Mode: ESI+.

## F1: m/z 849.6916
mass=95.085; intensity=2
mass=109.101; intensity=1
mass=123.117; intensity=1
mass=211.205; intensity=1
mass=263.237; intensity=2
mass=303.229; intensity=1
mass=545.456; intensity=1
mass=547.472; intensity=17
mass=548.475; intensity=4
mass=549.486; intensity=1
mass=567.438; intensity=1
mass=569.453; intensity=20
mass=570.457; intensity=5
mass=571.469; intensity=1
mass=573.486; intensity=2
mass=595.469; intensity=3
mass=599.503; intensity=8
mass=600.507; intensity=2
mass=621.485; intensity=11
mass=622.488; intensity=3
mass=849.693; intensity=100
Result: Ion formula probably C53H94NaO6+. Retention 26.8 min.
Annotated peaks: 95.085 C7H11+; 109.101 C8H13+; 123.117 C9H15+; 211.205 C14H27O+; 263.237 C18H31O+; 303.229 C18H32NaO2+; 545.456 C35H61O4+; 547.472 C35H63O4+; 573.486 C37H65O4+; 599.503 C39H67O4+; 621.485 C39H66NaO4+; 849.693 C53H94NaO6+ (precursor)

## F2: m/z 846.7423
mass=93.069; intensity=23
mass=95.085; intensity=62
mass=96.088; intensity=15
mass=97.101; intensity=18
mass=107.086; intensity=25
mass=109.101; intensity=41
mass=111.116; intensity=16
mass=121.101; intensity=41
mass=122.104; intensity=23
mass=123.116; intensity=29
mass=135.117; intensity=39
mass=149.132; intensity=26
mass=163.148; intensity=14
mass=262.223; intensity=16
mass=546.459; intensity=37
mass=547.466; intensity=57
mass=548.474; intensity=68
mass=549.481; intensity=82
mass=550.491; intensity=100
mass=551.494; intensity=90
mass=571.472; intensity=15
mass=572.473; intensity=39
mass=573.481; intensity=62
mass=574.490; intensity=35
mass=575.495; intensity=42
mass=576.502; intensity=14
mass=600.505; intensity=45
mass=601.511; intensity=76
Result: Ion formula probably C53H98NO6+. The selected precursor is its M+2 isotope peak. Retention 26.9 min.

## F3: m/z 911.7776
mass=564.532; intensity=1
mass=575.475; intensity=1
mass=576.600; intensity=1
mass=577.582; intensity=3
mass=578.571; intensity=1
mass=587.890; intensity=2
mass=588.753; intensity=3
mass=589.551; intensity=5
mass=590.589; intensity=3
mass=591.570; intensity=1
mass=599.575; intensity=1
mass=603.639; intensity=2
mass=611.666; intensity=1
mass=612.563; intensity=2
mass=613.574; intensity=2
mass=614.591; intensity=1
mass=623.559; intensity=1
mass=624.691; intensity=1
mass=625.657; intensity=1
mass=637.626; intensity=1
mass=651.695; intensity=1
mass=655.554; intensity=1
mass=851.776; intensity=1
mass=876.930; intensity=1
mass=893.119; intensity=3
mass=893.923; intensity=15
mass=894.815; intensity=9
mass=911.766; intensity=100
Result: Ion formula probably C57H103N2O6+. This ion alone may not settle the call. Retention 26.9 min.

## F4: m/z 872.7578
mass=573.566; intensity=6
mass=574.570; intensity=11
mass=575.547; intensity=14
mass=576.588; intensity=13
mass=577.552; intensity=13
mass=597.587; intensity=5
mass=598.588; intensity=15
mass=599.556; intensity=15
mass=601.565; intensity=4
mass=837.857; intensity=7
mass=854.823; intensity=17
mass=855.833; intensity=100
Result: Ion formula C55H100NO6+; adduct and structure open. The selected precursor is its M+2 isotope peak. Retention 27.0 min.

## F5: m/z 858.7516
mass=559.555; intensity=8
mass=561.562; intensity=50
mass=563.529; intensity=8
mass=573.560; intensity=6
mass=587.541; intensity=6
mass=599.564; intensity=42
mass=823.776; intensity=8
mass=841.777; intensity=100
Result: Ion formula probably C54H100NO6+. Some main peaks are unassigned, so the spectrum may be mixed. Retention 27.1 min.

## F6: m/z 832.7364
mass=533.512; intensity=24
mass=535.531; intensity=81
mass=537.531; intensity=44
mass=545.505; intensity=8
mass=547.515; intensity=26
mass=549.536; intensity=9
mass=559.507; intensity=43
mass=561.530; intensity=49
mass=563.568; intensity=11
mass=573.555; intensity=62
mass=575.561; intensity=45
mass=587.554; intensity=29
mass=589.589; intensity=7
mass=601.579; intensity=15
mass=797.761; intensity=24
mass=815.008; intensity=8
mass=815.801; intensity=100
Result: Ion formula probably C52H98NO6+. Retention 27.1 min.

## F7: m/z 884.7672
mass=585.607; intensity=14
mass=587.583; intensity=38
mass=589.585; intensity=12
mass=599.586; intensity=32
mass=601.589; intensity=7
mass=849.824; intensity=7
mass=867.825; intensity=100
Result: Ion formula probably C56H102NO6+. Some main peaks are unassigned, so the spectrum may be mixed. Retention 27.1 min.

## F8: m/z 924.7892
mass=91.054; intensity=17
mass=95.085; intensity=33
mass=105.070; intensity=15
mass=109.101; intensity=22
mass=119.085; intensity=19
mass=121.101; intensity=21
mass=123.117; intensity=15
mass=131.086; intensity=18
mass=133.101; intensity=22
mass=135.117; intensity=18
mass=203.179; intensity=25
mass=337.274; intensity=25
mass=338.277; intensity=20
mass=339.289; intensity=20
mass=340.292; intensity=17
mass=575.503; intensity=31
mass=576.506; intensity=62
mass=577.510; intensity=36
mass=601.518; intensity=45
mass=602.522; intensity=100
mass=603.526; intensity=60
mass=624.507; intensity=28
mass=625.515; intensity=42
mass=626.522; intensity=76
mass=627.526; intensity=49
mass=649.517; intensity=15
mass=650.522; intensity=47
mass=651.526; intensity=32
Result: Ion formula C59H104NO6+; adduct and structure open. The selected precursor is its M+2 isotope peak. Retention 27.2 min.

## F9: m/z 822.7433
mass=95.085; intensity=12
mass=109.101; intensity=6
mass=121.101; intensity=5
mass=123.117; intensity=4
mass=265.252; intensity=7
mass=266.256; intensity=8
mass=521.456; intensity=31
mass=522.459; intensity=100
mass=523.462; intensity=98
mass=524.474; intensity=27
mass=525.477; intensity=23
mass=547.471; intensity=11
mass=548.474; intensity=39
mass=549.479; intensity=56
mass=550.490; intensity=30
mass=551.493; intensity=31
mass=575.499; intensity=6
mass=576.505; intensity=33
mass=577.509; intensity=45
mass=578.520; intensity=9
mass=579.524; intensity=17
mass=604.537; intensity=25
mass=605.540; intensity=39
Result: Ion formula probably C51H98NO6+. The selected precursor is its M+2 isotope peak. Retention 27.2 min.

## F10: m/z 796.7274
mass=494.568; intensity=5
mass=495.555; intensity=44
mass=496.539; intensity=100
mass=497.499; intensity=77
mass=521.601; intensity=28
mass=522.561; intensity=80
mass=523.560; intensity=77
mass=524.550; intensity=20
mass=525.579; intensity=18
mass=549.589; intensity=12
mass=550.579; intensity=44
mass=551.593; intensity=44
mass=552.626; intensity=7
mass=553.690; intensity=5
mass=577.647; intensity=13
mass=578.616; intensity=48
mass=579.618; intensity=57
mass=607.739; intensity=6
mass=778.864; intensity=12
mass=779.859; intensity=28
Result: Ion formula probably C49H96NO6+. The selected precursor is its M+2 isotope peak. Retention 27.2 min.

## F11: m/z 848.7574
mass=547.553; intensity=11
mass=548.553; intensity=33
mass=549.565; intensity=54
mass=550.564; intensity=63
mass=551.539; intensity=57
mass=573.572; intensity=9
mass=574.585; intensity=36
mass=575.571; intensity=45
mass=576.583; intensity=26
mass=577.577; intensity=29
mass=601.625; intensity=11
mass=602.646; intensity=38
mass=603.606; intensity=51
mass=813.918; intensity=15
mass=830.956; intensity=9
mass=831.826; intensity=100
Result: Ion formula probably C53H100NO6+. The selected precursor is its M+2 isotope peak. Retention 27.3 min.

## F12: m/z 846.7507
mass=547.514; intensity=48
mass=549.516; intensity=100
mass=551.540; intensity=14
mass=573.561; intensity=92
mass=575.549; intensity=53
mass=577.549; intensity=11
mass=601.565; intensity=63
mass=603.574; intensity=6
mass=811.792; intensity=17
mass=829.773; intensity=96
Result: Ion formula C53H100NO6+; adduct and structure open. A better scan would help confirm this. Retention 27.4 min.

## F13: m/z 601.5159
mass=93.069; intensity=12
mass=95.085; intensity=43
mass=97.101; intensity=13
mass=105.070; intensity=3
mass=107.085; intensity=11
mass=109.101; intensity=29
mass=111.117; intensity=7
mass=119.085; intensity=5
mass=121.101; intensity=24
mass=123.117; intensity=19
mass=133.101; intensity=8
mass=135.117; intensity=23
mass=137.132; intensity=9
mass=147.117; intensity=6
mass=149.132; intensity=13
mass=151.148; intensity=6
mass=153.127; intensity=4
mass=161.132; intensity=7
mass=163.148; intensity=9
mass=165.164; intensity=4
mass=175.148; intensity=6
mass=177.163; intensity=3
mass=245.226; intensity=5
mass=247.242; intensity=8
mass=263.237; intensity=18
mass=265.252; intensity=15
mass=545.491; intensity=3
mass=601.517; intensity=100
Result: Ion C39H69O4+, likely [M+H-H2O]+ of C39H70O5; structure open. (p = 0.85). Retention 27.4 min.
Annotated peaks: 93.069 C7H9+; 95.085 C7H11+; 97.101 C7H13+; 105.070 C8H9+; 107.085 C8H11+; 109.101 C8H13+; 111.117 C8H15+; 119.085 C9H11+; 121.101 C9H13+; 123.117 C9H15+; 133.101 C10H13+; 135.117 C10H15+; 137.132 C10H17+; 147.117 C11H15+; 149.132 C11H17+; 151.148 C11H19+; 153.127 C10H17O+; 161.132 C12H17+; 163.148 C12H19+; 165.164 C12H21+; 175.148 C13H19+; 177.163 C13H21+; 245.226 C18H29+; 247.242 C18H31+; 263.237 C18H31O+; 265.252 C18H33O+; 545.491 C36H65O3+ loss of C3H4O; 601.517 C39H69O4+ (precursor)

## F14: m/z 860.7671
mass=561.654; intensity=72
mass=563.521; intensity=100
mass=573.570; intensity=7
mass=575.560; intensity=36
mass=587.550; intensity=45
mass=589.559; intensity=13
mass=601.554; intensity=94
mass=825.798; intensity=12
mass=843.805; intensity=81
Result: Ion formula probably C54H102NO6+. Retention 27.5 min.

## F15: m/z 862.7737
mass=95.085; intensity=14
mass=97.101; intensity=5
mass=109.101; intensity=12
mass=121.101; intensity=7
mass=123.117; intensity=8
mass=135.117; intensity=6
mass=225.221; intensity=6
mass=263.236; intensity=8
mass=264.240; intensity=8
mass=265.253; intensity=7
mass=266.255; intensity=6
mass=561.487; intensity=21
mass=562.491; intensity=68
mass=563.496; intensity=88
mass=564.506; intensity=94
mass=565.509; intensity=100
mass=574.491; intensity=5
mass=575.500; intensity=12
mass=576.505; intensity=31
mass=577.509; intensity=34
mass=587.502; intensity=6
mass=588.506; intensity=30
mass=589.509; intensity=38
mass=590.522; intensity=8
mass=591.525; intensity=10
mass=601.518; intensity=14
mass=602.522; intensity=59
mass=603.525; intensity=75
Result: Ion formula probably C54H102NO6+. The selected precursor is its M+2 isotope peak. Retention 27.5 min.

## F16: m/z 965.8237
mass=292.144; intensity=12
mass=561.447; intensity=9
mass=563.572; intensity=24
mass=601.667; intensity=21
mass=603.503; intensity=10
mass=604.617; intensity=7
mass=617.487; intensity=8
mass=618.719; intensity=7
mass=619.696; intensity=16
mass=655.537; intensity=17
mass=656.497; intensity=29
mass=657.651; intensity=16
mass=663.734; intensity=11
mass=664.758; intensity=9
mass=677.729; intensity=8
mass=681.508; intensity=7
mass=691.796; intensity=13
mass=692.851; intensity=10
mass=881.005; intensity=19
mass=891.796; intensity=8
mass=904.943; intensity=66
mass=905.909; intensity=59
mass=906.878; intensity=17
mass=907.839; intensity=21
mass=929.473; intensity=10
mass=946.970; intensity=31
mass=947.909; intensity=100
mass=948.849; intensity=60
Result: Ion formula probably C61H109N2O6+. This ion alone may not settle the call. Retention 27.6 min.

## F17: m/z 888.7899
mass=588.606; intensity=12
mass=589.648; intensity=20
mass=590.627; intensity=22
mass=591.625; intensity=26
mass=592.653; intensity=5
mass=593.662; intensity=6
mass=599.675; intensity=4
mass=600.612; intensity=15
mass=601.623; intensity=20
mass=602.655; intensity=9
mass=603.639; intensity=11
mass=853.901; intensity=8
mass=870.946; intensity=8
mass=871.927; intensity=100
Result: Ion formula probably C56H104NO6+. The selected precursor is its M+2 isotope peak. Retention 27.6 min.

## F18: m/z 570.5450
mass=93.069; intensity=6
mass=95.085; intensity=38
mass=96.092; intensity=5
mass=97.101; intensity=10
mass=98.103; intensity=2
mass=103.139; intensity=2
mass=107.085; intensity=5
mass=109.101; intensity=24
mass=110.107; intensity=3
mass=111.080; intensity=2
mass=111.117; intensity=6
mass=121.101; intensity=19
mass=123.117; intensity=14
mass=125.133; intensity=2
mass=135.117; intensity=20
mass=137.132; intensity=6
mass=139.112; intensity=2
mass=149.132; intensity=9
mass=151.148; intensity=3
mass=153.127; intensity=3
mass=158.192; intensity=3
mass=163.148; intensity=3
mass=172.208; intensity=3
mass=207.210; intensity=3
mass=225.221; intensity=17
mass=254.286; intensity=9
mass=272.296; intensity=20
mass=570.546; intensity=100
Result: By mass alone: 163.148 C12H19+, 153.127 C10H17O+, 151.148 C11H19+, 149.132 C11H17+, 137.132 C10H17+, 135.117 C10H15+, 125.133 C9H17+, 123.117 C9H15+, 121.101 C9H13+, 111.117 C8H15+, 109.101 C8H13+, 107.085 C8H11+, 97.101 C7H13+, 95.085 C7H11+, 93.069 C7H9+. Retention 27.7 min.

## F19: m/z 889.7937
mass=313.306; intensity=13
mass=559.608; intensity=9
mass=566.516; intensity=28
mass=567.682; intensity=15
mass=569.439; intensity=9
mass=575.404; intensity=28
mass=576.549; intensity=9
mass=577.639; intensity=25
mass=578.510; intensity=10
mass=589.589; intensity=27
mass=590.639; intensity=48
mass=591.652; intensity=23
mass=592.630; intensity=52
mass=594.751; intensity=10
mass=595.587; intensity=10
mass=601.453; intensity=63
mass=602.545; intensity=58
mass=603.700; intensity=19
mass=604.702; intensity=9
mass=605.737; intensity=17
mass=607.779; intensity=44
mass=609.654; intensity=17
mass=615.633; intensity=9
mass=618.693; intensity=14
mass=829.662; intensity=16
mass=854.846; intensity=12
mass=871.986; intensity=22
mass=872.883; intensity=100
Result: Ion formula probably C55H105N2O6+. This ion alone may not settle the call. Retention 27.8 min.

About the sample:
Mass spectrometer: LTQ Velos ETD
Sample: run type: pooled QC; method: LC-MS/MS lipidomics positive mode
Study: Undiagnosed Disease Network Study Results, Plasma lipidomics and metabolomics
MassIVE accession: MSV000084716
